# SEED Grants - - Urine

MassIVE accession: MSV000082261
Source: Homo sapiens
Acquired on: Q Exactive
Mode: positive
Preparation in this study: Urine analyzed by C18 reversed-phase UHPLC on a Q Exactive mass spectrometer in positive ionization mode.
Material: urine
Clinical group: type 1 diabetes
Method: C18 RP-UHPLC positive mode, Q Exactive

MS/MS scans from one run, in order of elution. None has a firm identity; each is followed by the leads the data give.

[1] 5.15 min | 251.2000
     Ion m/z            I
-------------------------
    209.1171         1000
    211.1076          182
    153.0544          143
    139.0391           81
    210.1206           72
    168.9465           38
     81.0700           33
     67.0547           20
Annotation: Composition C16H27O2+; not identified further. This scan alone may not settle the call. Much of the strong signal is not assigned to this ion.

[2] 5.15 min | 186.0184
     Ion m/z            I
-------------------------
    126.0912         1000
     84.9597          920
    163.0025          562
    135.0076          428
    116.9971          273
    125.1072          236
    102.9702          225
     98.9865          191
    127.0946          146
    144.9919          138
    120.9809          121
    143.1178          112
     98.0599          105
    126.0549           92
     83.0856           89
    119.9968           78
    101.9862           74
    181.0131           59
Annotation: No annotation.

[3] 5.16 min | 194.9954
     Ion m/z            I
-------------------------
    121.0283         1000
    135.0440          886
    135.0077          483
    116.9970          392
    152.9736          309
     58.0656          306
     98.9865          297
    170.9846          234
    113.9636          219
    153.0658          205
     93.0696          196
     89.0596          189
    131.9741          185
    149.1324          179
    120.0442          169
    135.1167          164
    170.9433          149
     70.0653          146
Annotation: Reads as calcium adduct ion (CaC2H8N4O2Cl+).
